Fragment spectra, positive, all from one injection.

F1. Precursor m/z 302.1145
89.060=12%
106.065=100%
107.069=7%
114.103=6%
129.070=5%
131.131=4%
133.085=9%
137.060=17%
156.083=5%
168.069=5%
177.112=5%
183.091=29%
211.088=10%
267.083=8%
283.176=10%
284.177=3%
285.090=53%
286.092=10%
By mass alone: 129.070 C10H9+, 114.103 C5H12N3+, 106.065 C7H8N+, 89.060 C4H9O2+. RT = 159 s

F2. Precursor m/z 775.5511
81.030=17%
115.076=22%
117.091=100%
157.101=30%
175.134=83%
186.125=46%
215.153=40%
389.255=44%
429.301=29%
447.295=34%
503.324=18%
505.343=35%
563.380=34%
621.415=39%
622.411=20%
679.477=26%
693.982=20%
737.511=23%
By mass alone: 117.091 C6H13O2+, 115.076 C6H11O2+. RT = 504 s

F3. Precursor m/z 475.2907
89.058=11%
97.028=14% "C5H5O2+"
105.032=17%
123.007=56%
133.089=9%
139.139=9%
141.020=48%
159.033=30%
169.014=42% "C7H5O5+"
187.025=100% "C7H7O6+"
215.019=59% "C8H7O7+"
215.074=9%
243.087=30% "C11H15O6+"
271.078=20%
271.230=8%
284.180=12%
286.179=10%
300.158=9%
Ion C24H43O9+, likely [M+H]+ of C24H42O9; structure open. Likely class: Carboxylic acids and derivatives. This scan alone may not settle the call. RT = 386 s.
Chance of each structure for C24H42O9 [M+H]+: 12% CCCCOC(=O)CC(C(=O)OCCCC)C(C(=O)OCCCC)C(O)C(=O)OCCCC (in silico); 88% none of these

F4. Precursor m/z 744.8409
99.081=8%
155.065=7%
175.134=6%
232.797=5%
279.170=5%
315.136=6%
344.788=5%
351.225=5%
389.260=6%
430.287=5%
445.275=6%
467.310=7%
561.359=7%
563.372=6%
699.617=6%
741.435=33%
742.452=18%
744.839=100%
By mass alone: 99.081 C6H11O+. RT = 599 s

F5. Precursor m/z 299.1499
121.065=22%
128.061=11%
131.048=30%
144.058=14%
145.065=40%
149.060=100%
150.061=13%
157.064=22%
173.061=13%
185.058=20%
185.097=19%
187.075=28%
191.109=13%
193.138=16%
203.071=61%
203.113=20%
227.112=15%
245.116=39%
By mass alone: 121.065 C8H9O+. RT = 165 s

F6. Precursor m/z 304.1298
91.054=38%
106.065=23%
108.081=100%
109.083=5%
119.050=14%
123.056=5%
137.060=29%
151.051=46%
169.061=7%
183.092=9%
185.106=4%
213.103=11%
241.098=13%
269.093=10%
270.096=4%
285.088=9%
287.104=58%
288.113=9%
Precursor loses NH3 to 287.104, H2O + NH3 to 269.093. Tentative formulas, best first: C15H18N3O4+ (score 0.97, explains 59%). Top candidate: [M+H]+ of C15H17N3O4. Under C15H18N3O4+: peaks explained: 287.104 C15H15N2O4+, 269.093 C15H13N2O3+, 241.098 C14H13N2O2+, 213.103 C13H13N2O+, 183.092 C12H11N2+, 169.061 C7H9N2O3+, 151.051 C7H7N2O2+, 137.060 C8H9O2+, 123.056 C6H7N2O+, 119.050 C8H7O+, 108.081 C7H10N+, 106.065 C7H8N+, 91.054 C7H7+. RT = 159 s

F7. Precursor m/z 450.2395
95.060=33% "C5H7N2+"
107.048=23% "C7H7O+"
108.054=3%
112.086=11% "C5H10N3+"
118.065=3% "C8H8N+"
121.067=3%
133.065=9% "C9H9O+"
133.098=3%
136.087=4% "C7H10N3+"
154.098=10% "C7H12N3O+"
155.102=2%
188.071=2% "C11H10NO2+"
216.034=4%
234.045=4%
391.211=2%
432.224=2%
448.279=3%
450.239=100% "C26H32N3O4+ precursor"
Tentative composition C26H32N3O4+. RT = 173 s

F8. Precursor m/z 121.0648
77.038=29%
78.983=8%
79.054=19% "C6H7+"
89.015=5%
91.056=11%
93.076=5%
95.038=4%
103.006=6%
103.034=3%
103.054=100% "C8H7+"
104.058=11%
105.046=5%
105.070=4%
107.070=5%
116.031=4%
121.065=58% "C8H9O+ precursor"
Composition C8H9O+; not identified further. This scan alone may not settle the call. RT = 170 s

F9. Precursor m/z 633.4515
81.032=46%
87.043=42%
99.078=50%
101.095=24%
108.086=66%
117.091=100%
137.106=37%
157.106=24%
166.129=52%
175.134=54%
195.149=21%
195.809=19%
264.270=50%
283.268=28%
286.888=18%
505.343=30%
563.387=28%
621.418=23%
By mass alone: 117.091 C6H13O2+. RT = 584 s

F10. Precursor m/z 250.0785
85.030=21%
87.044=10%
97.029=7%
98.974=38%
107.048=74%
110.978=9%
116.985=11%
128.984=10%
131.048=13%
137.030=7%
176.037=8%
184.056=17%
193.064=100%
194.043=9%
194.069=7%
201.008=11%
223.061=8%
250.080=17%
By mass alone: 97.029 C5H5O2+, 87.044 C4H7O2+. RT = 165 s

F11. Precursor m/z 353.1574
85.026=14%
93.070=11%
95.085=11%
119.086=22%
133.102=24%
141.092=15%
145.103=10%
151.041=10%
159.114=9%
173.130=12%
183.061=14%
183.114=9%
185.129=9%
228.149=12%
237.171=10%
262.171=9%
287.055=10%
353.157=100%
Tentative composition C16H26NaO7+. RT = 236 s

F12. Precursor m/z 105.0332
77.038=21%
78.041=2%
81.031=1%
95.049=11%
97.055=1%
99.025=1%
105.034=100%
Precursor loses CO to 77.038. RT = 283 s

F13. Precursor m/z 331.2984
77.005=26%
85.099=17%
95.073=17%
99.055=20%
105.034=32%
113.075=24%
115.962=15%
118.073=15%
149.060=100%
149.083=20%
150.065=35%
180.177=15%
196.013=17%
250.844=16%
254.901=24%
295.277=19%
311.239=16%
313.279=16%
Precursor loses 2 H2O to 295.277. By mass alone: 99.055 C4H7N2O+. RT = 402 s

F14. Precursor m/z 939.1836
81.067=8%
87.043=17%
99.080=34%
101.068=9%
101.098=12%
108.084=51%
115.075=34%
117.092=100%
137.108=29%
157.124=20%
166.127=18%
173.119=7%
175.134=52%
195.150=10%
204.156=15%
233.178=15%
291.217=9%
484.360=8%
By mass alone: 137.108 C8H13N2+, 117.092 C6H13O2+, 115.075 C6H11O2+. RT = 584 s

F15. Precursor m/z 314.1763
84.081=4% "C5H10N+"
85.027=5%
86.095=3%
98.096=23% "C6H12N+"
105.033=28% "C7H5O+"
107.049=13% "C7H7O+"
128.108=3%
141.089=3%
149.060=100% "C9H9O2+"
150.063=10%
150.092=12% "C9H12NO+"
151.040=9%
157.132=7%
201.124=48%
202.129=6%
269.222=3%
277.192=4%
295.205=5%
Tentative composition C19H24NO3+. The call may need more than this one scan. RT = 170 s

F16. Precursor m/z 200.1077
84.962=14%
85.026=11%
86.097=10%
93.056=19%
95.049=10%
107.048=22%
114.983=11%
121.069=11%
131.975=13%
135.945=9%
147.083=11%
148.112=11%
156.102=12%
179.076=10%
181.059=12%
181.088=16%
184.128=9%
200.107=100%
By mass alone: 95.049 C6H7O+. RT = 156 s

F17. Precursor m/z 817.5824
147.117=5% "C11H15+"
157.100=4%
171.115=5%
189.161=5%
197.131=4%
209.130=4%
213.161=9%
245.155=5% "C16H21O2+"
247.170=6% "C16H23O2+"
255.206=4%
337.255=7%
351.183=3%
355.261=93%
356.271=19% "C24H36O2+•"
373.274=100% "C24H37O3+"
374.276=15%
391.281=5%
799.578=5%
Composition C48H81O10+; not identified further. This scan alone may not settle the call. RT = 234 s

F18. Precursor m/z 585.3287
80.054=23%
87.044=17% "C4H7O2+"
89.059=68% "C4H9O2+"
102.065=18%
133.086=39% "C6H13O3+"
145.102=13% "C11H13+"
147.119=15%
159.120=22%
161.135=20%
168.109=17%
175.147=15%
177.113=18% "C8H17O4+"
337.263=12%
355.264=100% "C24H35O2+"
356.275=14%
373.273=57% "C24H37O3+"
374.273=18%
391.296=12%
Tentative composition C30H49O11+. Likely class: Steroids and steroid derivatives. RT = 201 s

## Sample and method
Organism: Homo sapiens
MS platform: maXis
Clinical group: rotavirus vaccine non-responder
Material: stool
Cesarean delivery: No
Extract: 90% ethanol
Treatment: antibiotic use: <1 month
Study: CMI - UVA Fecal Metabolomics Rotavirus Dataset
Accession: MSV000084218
